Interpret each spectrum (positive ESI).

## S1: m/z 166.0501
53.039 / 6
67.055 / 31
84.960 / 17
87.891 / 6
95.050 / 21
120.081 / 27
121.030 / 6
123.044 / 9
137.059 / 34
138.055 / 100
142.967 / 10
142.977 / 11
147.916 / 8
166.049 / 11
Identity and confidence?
Losses from the precursor: CO to 138.055. The ion is C8H8NO3+. This scan alone may not settle the call. RT = 71 s

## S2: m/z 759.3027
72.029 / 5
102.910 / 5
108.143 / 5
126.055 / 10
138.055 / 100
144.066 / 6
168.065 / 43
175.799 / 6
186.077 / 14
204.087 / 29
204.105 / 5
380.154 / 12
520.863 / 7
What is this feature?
Peaks explained: 168.065 C8H10NO3+, 138.055 C7H8NO2+. Best ion formula, uncertain: C30H51N2O20+. RT = 115 s

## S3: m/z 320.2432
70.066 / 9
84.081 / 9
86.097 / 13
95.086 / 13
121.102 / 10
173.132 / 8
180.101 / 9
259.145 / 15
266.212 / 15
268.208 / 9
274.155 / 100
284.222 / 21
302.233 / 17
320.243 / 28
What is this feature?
Losses from the precursor: H2O to 302.233, 2 H2O to 284.222, 3 H2O to 266.212. Ion C16H34NO5+, likely [M+H]+ of C16H33NO5; structure open. RT = 144 s

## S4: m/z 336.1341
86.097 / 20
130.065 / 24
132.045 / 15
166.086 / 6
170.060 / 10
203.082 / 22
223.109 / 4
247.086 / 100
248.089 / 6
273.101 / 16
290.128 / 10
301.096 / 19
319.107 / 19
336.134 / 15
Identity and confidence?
Losses from the precursor: NH3 to 319.107, CH2O2 to 290.128. Assigned ions: 247.086 C16H11N2O+, 203.082 C11H11N2O2+, 132.045 C8H6NO+, 130.065 C9H8N+. Ion C19H18N3O3+, likely [M+H]+ of C19H17N3O3; structure open. RT = 168 s

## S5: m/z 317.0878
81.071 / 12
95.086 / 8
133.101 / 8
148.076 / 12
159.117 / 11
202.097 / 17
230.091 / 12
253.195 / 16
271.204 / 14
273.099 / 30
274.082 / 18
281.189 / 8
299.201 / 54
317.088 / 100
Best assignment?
Losses from the precursor: HNCO to 274.082, CO2 to 273.099. Best ion formula, uncertain: C14H13N4O5+. The call may need more than this one scan. RT = 174 s

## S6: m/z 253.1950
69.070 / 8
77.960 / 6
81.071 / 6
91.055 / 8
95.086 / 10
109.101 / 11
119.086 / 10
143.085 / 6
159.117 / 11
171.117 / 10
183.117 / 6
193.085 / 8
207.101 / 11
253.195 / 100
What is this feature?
Fragment formulas: 171.117 C13H15+, 159.117 C12H15+, 119.086 C9H11+, 109.101 C8H13+, 95.086 C7H11+, 69.070 C5H9+. Best ion formula, uncertain: C19H25+. RT = 178 s

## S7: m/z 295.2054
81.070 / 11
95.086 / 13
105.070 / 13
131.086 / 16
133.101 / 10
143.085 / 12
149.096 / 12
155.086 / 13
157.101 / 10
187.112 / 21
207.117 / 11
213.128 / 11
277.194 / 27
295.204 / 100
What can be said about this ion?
Losses from the precursor: H2O to 277.194. The ion is C21H27O+. RT = 180 s

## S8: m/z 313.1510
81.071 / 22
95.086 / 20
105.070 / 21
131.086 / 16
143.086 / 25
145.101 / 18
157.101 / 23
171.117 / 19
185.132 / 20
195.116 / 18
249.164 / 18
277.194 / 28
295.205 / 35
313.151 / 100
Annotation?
Low-mass fragments fit 157.101 C12H13+, 143.086 C11H11+, 105.070 C8H9+. No confident formula. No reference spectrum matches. RT = 181 s

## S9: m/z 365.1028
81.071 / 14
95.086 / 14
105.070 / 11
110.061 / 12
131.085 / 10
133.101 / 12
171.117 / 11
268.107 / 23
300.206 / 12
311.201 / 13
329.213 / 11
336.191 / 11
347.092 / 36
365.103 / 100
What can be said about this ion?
Losses from the precursor: H2O to 347.092. Low-mass fragments fit 133.101 C10H13+, 110.061 C6H8NO+, 95.086 C7H11+. No confident formula. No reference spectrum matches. RT = 208 s

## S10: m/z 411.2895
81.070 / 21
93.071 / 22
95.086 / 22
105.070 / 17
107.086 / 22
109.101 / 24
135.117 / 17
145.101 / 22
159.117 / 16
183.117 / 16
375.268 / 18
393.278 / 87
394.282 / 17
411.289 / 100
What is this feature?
Losses from the precursor: 2 H2O to 375.268. The ion is C27H39O3+. RT = 218 s

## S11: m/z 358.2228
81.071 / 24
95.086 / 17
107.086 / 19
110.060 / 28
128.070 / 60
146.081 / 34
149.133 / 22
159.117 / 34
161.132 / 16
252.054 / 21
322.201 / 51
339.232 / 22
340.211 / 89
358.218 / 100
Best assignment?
Low-mass fragments fit 149.133 C11H17+, 128.070 C6H10NO2+, 110.060 C6H8NO+. No confident formula. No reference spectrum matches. RT = 219 s

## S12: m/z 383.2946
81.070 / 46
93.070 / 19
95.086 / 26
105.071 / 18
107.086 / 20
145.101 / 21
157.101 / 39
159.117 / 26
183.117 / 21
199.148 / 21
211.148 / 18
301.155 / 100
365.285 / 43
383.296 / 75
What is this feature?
Losses from the precursor: H2O to 365.285. The ion is C26H39O2+. Class: Steroids and steroid derivatives. RT = 225 s

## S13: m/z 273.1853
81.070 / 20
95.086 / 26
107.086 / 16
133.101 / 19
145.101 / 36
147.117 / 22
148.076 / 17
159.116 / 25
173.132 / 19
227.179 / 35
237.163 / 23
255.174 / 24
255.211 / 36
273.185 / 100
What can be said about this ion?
Losses from the precursor: H2O to 255.174, CH2O2 to 227.179. Main product ions: 255.174 C18H23O+, 237.163 C18H21+, 227.179 C17H23+, 159.116 C12H15+, 145.101 C11H13+, 95.086 C7H11+. The ion is C18H25O2+. RT = 264 s

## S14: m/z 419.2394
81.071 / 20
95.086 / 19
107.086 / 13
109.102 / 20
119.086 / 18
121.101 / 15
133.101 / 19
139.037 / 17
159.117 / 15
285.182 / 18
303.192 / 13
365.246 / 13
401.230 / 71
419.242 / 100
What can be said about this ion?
Losses from the precursor: H2O to 401.230. Best ion formula, uncertain: C22H36NaO6+. This scan alone may not settle the call. RT = 271 s

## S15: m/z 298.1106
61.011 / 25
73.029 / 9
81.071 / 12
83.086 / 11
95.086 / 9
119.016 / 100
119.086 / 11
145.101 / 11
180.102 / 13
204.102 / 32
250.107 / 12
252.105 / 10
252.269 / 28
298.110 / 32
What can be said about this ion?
Losses from the precursor: CH2O2 to 252.105, CH4S to 250.107. Ranked ion formulas (unconfirmed): C14H20NO4S+ (71% of fragment height). Top candidate: [M+H]+ of C14H19NO4S. Under C14H20NO4S+: assigned ions: 204.102 C12H14NO2+, 119.016 C4H7O2S+, 61.011 C2H5S+. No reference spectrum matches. RT = 285 s

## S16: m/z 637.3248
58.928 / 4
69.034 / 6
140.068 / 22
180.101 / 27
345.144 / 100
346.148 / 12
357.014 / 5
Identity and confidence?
Low-mass fragments fit 69.034 C4H5O+. No confident formula. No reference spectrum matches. RT = 303 s

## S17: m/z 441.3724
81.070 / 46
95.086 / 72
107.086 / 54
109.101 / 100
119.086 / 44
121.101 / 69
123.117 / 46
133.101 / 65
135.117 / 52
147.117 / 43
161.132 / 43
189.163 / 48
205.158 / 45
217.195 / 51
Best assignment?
Low-mass fragments fit 133.101 C10H13+, 109.101 C8H13+, 95.086 C7H11+. No confident formula. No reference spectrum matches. RT = 355 s

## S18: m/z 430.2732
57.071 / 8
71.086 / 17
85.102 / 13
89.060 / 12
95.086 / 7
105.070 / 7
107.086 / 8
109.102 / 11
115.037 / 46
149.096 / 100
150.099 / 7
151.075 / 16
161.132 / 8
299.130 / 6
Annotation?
Low-mass fragments fit 149.096 C10H13O+, 89.060 C4H9O2+, 85.102 C6H13+. No confident formula. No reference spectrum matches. RT = 408 s

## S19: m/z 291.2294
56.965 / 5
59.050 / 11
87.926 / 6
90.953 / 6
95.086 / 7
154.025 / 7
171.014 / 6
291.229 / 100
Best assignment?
The ion is C17H32NaO2+. This ion alone may not settle the call. RT = 434 s

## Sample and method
Species: Rattus norvegicus
Mass spectrometer: Q Exactive
Sample: strain: Sprague Dawley; time: time point 3; sleep: ad libitum; extract: methanol-water methanol-water (1:1); method: C18 reverse phase, positive mode, Q Exactive; treatment: prebiotic diet (GOS and polydextrose); material: feces; latitude and longitude as deposited: 42.06 N, 87.67 W
Project: ONR Primary - Stool and Plasma
